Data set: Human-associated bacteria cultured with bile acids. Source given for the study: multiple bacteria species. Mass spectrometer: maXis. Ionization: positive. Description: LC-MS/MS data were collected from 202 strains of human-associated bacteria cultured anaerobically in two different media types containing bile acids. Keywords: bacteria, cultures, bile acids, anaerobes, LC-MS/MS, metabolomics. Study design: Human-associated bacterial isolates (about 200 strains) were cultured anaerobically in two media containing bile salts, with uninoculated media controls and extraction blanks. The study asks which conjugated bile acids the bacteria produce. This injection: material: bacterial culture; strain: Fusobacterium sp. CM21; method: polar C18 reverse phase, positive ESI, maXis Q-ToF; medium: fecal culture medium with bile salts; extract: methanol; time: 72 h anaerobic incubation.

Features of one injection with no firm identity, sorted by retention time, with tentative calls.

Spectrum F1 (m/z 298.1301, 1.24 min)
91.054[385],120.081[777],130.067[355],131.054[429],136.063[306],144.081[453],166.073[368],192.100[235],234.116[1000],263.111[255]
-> Ion formula C14H20NO6+; adduct and structure open. A better scan would help confirm this. Some main peaks are unassigned, so the spectrum may be mixed.

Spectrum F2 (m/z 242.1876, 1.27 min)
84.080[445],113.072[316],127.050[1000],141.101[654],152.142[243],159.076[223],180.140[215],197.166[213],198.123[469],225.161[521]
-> Tentative composition C12H24N3O2+. A better scan would help confirm this.

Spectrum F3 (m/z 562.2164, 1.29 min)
86.059[112] C4H8NO+,97.026[155],163.046[126],178.084[165],234.114[538] C13H16NO3+,262.110[107] C14H16NO4+,280.117[1000] C14H18NO5+,281.119[150],282.121[115],388.919[110]
-> Tentative composition C24H36NO14+. A better scan would help confirm this.

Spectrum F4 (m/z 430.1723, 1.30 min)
120.082[202] C8H10N+,132.081[490] C9H10N+,144.083[225],166.081[229],190.089[167],198.096[249],234.114[745] C13H16NO3+,235.118[229],262.109[443] C14H16NO4+,280.117[1000] C14H18NO5+
-> Ion C19H28NO10+, likely [M+H]+ of C19H27NO10; structure open. A better scan would help confirm this.

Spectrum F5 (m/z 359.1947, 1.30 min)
86.061[715] C4H8NO+,86.096[98] C5H12N+,127.090[103],143.119[229] C7H15N2O+,179.056[77],183.151[218] C10H19N2O+,189.087[1000] C7H13N2O4+,190.088[133],197.087[126],229.992[77]
-> Tentative composition C15H27N4O6+. A better scan would help confirm this.
Structure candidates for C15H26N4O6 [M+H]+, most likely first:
- CCC(C)C(NC(=O)CNC(=O)CNC(=O)C(C)NC(C)=O)C(=O)O (in silico) (0.07)
- COC(=O)C(C)NC(=O)C(C)NC(=O)C(C)NC(=O)C(C)NC(C)=O (0.03)
- other (0.90)

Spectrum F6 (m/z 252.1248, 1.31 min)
86.095[101],91.057[154],105.067[147],111.077[136],114.101[84],121.064[150],132.081[1000] C9H10N+,133.087[88],136.930[109],192.117[118]
-> Ion C13H18NO4+, likely [M+H]+ of C13H17NO4; structure open. A better scan would help confirm this.
Structure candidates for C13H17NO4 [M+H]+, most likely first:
- Dimethachlor OXA, COCCN(C(=O)C(=O)O)c1c(C)cccc1C (0.12)
- 2-[[(1R)-1-carboxyethyl]amino]-4-phenylbutanoic acid, CC(NC(CCc1ccccc1)C(=O)O)C(=O)O (0.03)
- other (0.85)

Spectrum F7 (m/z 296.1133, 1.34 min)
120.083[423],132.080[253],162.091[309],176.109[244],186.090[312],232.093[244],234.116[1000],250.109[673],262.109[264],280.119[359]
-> Ion formula C14H18NO6+; adduct and structure open. A better scan would help confirm this.

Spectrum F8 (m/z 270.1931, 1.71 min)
84.046[88],98.059[300],138.126[114],175.118[97],183.149[354],184.155[123],211.144[1000] C11H19N2O2+,212.148[91],253.164[100],270.189[259]
-> Tentative composition C12H24N5O2+.
Structure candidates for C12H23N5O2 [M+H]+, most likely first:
- cyclo(L-Leu-Arg), CC(C)CC1NC(=O)C(CCCNC(=N)N)NC1=O (0.40)
- other (0.60)

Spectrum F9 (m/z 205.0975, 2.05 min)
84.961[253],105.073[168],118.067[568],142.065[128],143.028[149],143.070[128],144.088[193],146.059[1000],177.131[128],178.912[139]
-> Ion formula C11H13N2O2+; adduct and structure open.

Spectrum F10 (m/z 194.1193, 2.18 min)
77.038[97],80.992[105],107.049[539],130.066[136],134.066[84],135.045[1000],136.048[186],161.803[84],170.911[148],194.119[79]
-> Losses from the precursor: C3H9N to 135.045. No formula scored well. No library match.

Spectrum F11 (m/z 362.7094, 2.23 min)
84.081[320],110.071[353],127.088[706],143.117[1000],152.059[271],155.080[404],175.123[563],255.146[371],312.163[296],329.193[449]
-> By mass alone: 127.088 C6H11N2O+, 110.071 C5H8N3+, 84.081 C5H10N+. No formula scored well. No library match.

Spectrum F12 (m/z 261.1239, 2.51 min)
86.060[243] C4H8NO+,107.050[83] C7H7O+,120.081[1000] C8H10N+,136.075[93],160.114[120],170.070[196] C7H10N2O3+•,170.097[174] C12H12N+,187.122[157],215.119[109] C13H15N2O+,261.124[148] C14H17N2O3+ precursor
-> [M+H]+ of C14H16N2O3; probably cyclo(-L-Phe-D-6-Hyp), O=C1C(Cc2ccccc2)N=C(O)C2(O)CCCN12 or a near isomer. Class: Carboxylic acids and derivatives.
Structure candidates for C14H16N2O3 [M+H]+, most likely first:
- cyclo(Phe-4-Hyp), O=C1C(Cc2ccccc2)N=C(O)C2CC(O)CN12 (0.30)
- cyclo(-L-Phe-D-6-Hyp), O=C1C(Cc2ccccc2)N=C(O)C2(O)CCCN12 (0.22)
- O=C1NC(Cc2ccccc2)C(=O)N2CCC(O)C12 (0.08)
- 3S-hydroxylcyclo(S-Pro-S-Phe), O=C1NC(Cc2ccccc2)C(=O)N2C(O)CCC12 (0.06)
- other (0.34)

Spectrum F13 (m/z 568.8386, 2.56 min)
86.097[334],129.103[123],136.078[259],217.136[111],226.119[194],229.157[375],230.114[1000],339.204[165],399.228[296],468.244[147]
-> By mass alone: 129.103 C6H13N2O+, 86.097 C5H12N+. No formula scored well. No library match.

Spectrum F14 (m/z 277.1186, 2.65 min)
84.046[341],91.054[133] C7H7+,103.056[135],107.049[144] C7H7O+,120.081[1000] C8H10N+,136.076[148] C8H10NO+,166.081[148],171.115[224],175.100[130] C11H13NO+•,186.090[144]
-> Tentative composition C14H17N2O4+. Class: Carboxylic acids and derivatives.
Structure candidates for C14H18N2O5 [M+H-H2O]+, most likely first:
- Glutamylphenylalanine, NC(CCC(=O)NC(Cc1ccccc1)C(=O)O)C(=O)O (0.24)
- other (0.76)

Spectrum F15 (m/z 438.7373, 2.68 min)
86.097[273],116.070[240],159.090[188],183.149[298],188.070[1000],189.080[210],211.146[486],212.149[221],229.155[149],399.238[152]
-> By mass alone: 86.097 C5H12N+. No formula scored well. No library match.

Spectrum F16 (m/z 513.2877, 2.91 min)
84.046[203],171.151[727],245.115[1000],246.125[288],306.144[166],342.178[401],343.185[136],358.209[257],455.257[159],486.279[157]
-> Losses from the precursor: HCN to 486.279. No formula scored well. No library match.

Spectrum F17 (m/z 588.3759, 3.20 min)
86.096[958] C5H12N+,149.084[165] C9H11NO+•,183.148[257],211.139[211],217.132[338],245.129[1000] C14H17N2O2+,246.131[224],358.219[374],443.310[222] C30H39N2O+,588.380[238] C31H50N5O6+ precursor
-> Tentative composition C31H50N5O6+.
Structure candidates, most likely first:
- CCCCC(NC(C)=O)C(=O)N1CCCC1C(=O)NC(Cc1ccccc1)C(=O)NC(CC(C)C)C(=O)C1(C)CO1 as [M+NH4]+ (0.06)
- CCC(C)C(NC(=O)C(NC(=O)C1CCCN1C(=O)C(N)Cc1ccccc1)C(C)CC)C(=O)NC(C(=O)O)C(C)C as [M+H]+ (0.05)
- CCC(C)C(NC(=O)C1CCCN1C(=O)C(N)Cc1ccccc1)C(=O)NC(CC(C)C)C(=O)NC(C(=O)O)C(C)C as [M+H]+ (0.05)
- CC(C)CC(N)C(=O)NC(CC(C)C)C(=O)N1CCCC1C(=O)NC(Cc1ccccc1)C(=O)NC(C(=O)O)C(C)C as [M+H]+ (in silico) (0.04)
- other (0.80)

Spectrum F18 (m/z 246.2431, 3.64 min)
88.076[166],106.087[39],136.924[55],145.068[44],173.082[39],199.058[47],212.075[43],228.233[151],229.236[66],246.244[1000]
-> Ion formula C14H32NO2+; adduct and structure open.

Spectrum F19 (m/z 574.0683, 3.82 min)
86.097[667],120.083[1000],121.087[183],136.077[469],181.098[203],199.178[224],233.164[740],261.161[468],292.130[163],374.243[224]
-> By mass alone: 136.077 C8H10NO+, 86.097 C5H12N+. No formula scored well. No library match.

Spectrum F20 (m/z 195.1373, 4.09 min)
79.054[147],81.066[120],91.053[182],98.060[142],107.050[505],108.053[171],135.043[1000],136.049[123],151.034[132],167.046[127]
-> Ion formula C12H19O2+; adduct and structure open. A better scan would help confirm this. Some main peaks are unassigned, so the spectrum may be mixed.

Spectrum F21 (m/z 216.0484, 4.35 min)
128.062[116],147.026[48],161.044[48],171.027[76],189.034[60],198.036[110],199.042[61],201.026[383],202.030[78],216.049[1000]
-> Ion formula C12H10NOS+; adduct and structure open. A better scan would help confirm this.

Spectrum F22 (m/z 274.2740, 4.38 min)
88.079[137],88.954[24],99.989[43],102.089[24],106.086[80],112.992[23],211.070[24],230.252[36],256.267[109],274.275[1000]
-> Ion formula C16H36NO2+; adduct and structure open.

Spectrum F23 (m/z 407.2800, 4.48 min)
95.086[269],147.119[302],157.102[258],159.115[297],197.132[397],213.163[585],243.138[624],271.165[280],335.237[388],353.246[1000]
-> Ion formula C24H39O5+; adduct and structure open. A better scan would help confirm this.

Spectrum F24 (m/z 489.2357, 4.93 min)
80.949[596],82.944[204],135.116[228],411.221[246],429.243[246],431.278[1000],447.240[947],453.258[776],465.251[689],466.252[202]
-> No formula scored well. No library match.

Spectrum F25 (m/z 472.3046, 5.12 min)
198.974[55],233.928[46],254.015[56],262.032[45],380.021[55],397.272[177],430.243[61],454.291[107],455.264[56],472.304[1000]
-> [M+Na]+ of C26H43NO5; a weak lead is glycodeoxycholic acid, CC(CCC(=O)NCC(=O)O)C1CCC2C3CCC4CC(O)CCC4(C)C3CC(O)C12C or something close to it.

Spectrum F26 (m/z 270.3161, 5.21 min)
82.947[64],84.960[55],97.065[47],102.129[55] C6H16N+,163.006[64],167.876[47],186.222[671] C12H28N+,187.227[92],250.086[58],270.316[1000] C18H40N+ precursor
-> Ion formula C18H40N+; adduct and structure open. A better scan would help confirm this.

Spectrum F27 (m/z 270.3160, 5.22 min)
85.101[65] C6H13+,100.114[20],102.127[63] C6H16N+,156.894[25],173.107[22],184.207[37] C12H26N+,186.221[685] C12H28N+,187.225[72],232.982[21],270.316[1000] C18H40N+ precursor
-> Ion formula C18H40N+; adduct and structure open. Class: Organonitrogen compounds. A better scan would help confirm this.

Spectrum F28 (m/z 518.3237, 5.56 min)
125.001[79] C2H6O4P+,184.073[1000] C9H12O4+•,185.075[149],283.883[68],284.855[83],345.119[75],415.795[106],437.188[88],459.121[88],516.298[83]
-> Tentative composition C26H49NO7P+.

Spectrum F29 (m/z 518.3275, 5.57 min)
86.098[135] C5H12N+,91.001[112],184.073[1000] C5H15NO4P+,254.894[93],262.912[95],397.129[87],408.184[77],429.042[73],499.710[73],516.407[75]
-> Tentatively the lipid LPC 18:3 (C26H48NO7P, [M+H]+). A better scan would help confirm this.

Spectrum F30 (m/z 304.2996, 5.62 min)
84.958[72],88.956[78],91.055[1000] C7H7+,92.059[199],129.007[90],136.935[90],145.977[77],174.058[75],212.238[532] C14H30N+,304.298[215] C21H38N+ precursor
-> [M]+ of C21H38N; probably Benzododecinium, CCCCCCCCCCCC[N+](C)(C)Cc1ccccc1 or a near isomer. Class: Benzene and substituted derivatives. A better scan would help confirm this.
Structure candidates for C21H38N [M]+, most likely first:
- Benzododecinium, CCCCCCCCCCCC[N+](C)(C)Cc1ccccc1 (0.87)
- other (0.13)

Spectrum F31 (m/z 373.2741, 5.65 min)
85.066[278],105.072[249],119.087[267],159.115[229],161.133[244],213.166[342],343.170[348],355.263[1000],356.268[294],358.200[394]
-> Ion formula C24H37O3+; adduct and structure open.

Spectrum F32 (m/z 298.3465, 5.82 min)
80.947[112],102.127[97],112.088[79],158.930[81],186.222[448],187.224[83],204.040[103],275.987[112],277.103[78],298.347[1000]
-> Tentative composition C20H44N+.

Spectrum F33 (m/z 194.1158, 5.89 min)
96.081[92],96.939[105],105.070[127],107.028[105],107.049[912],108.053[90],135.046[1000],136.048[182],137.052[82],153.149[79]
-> By mass alone: 105.070 C8H9+, 96.081 C6H10N+. No formula scored well. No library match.

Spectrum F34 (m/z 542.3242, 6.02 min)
86.098[103],104.107[338] C5H14NO+,146.982[290] C2H5NaO4P+,337.272[289] C19H38NaO3+,437.260[84],483.251[1000] C23H41NaO7P+,484.250[274],485.261[87],495.224[102],499.241[93]
-> Tentatively the lipid LPC 18:2 (C26H50NO7P, [M+Na]+). A better scan would help confirm this.
